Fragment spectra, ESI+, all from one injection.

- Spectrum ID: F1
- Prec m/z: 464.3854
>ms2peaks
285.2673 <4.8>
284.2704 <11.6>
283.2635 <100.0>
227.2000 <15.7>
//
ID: Candidate ion formulas, none certain: C27H50N3O3+ (70% of fragment height). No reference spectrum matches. RT 822 s.

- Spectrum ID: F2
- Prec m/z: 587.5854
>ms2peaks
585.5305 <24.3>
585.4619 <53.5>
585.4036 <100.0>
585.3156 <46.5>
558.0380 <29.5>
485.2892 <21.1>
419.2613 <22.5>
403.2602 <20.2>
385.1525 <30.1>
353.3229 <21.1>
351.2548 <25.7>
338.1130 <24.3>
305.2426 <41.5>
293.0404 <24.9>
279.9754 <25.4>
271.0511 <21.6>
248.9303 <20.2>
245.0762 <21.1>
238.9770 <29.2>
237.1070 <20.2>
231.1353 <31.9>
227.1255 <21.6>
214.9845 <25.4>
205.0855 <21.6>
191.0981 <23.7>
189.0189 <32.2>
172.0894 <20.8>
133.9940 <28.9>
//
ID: Ion formula C37H76N2NaO+; adduct and structure open. Another ion of the same compound would help confirm this. RT 1197 s.

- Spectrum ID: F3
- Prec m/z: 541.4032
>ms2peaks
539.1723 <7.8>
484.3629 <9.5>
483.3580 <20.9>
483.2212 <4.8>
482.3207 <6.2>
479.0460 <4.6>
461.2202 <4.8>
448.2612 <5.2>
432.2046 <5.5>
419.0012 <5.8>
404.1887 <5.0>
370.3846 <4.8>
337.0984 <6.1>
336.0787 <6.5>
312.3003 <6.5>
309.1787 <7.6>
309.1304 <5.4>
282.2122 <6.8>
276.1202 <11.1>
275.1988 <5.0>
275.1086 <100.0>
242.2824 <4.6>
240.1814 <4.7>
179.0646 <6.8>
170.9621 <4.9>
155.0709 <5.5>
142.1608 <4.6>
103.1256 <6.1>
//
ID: Candidate ion formulas, none certain: C30H57N2O4S+ (64% of fragment height). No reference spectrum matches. RT 1152 s.

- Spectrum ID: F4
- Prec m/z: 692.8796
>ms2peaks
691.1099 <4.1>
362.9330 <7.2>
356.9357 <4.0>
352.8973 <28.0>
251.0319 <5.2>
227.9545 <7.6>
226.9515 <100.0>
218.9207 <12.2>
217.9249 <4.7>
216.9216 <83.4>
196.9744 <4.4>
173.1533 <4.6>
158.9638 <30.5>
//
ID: Reads as inorganic or metal-containing ion. A better scan would help confirm this. (p = 0.52). RT 1213 s.

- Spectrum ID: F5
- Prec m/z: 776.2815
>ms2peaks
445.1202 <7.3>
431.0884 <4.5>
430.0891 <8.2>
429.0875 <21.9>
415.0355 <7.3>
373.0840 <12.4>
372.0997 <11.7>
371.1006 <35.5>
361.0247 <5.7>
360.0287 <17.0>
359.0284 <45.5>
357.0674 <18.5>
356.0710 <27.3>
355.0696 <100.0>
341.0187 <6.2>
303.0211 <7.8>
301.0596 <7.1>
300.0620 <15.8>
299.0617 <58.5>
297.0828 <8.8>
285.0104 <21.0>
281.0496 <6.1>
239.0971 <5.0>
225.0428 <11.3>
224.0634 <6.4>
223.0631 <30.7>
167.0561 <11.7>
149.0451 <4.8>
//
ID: Reads as siloxane background ion. (p = 0.95). RT 805 s.

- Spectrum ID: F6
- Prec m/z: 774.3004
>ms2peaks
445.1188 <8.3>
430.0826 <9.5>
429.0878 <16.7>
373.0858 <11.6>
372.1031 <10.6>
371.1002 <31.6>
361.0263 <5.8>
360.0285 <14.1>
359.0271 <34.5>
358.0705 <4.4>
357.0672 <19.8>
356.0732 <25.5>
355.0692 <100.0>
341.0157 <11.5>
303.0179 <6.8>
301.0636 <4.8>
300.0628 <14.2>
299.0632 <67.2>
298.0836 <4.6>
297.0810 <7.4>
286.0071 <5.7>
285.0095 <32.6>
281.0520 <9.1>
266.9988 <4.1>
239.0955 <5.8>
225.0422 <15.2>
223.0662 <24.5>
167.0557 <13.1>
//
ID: Reads as siloxane background ion. (p = 0.95). RT 785 s.

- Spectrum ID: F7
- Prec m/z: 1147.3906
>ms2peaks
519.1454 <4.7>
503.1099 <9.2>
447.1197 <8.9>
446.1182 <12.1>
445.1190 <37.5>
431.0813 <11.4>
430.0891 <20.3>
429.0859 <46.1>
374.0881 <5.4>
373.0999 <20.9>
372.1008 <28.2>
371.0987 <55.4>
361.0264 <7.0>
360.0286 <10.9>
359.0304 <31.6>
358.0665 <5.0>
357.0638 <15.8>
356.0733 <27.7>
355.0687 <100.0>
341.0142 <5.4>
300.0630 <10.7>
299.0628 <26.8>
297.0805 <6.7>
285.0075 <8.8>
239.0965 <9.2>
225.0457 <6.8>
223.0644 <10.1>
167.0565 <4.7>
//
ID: Reads as siloxane background ion. (p = 0.95). RT 787 s.

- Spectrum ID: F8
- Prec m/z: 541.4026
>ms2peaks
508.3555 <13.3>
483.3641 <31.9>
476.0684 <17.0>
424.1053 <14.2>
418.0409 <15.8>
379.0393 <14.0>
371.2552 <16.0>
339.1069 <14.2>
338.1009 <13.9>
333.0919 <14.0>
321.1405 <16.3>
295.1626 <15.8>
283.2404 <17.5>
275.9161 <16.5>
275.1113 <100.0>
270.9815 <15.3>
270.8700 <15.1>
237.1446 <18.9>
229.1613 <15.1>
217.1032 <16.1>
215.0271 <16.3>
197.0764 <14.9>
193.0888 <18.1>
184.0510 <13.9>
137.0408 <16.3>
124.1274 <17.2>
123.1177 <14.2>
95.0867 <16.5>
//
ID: Fragments with one fitting formula: 123.1177 C9H15+, 95.0867 C7H11+. Candidate ion formulas, none certain: C30H57N2O4S+ (68% of fragment height). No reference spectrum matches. RT 1148 s.

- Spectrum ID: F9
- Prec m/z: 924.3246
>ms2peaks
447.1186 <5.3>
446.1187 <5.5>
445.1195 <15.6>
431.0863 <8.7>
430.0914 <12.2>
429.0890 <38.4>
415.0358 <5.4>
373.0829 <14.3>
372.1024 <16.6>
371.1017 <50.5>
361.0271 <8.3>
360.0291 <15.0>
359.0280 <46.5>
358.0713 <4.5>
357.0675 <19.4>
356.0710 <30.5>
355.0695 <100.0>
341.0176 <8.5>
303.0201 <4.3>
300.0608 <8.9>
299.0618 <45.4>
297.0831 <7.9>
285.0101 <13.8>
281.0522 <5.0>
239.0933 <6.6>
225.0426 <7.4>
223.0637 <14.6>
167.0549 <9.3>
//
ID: Reads as siloxane background ion. (p = 0.95). RT 696 s.

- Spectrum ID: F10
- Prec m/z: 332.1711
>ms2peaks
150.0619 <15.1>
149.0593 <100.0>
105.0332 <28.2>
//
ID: Formula: undetermined. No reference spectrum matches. RT 1003 s.

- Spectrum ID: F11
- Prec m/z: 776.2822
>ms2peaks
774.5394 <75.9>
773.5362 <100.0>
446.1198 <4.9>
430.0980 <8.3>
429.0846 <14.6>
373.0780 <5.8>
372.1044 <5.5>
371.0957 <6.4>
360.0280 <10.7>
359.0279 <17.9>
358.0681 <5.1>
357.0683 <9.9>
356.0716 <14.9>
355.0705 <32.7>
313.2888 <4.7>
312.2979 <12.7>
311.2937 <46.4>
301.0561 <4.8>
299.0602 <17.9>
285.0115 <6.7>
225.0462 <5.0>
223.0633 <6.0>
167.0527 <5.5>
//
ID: Reads as siloxane background ion. A better scan would help confirm this. (p = 0.93). RT 792 s.

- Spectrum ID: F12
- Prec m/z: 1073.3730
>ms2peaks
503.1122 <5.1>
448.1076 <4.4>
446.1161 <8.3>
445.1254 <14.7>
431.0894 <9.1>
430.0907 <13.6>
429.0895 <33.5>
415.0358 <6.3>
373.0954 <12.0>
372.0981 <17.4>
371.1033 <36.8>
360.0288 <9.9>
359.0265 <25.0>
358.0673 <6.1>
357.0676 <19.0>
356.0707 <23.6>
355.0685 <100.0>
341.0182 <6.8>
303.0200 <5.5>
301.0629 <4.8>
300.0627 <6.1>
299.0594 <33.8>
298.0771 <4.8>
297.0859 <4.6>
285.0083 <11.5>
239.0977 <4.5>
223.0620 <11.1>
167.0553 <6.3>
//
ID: Reads as siloxane background ion. (p = 0.95). RT 787 s.

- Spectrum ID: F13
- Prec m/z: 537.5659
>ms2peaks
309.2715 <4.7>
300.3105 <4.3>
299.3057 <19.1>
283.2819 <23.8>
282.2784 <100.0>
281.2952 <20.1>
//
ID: Candidate ion formulas, none certain: C35H73N2O+ (54% of fragment height). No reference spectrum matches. RT 753 s.

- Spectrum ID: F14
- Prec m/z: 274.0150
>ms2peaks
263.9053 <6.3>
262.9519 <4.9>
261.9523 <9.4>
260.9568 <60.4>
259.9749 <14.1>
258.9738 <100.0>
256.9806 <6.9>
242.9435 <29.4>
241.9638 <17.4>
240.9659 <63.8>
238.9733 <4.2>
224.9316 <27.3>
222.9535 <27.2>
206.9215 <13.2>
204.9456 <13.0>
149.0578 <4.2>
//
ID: Reads as inorganic or metal-containing ion. (p = 0.80). RT 1078 s.

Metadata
Instrument: maXis
Study design: Bacterial isolates cultured from the skin of Panamanian rocket frogs were extracted and profiled by LC-MS/MS to map metabolites onto a 3D frog model. Isolates come from dorsal and ventral body regions of four frogs. Controls include an R2A medium blank and pure compounds.
Run type: medium control
Medium: R2A broth
Data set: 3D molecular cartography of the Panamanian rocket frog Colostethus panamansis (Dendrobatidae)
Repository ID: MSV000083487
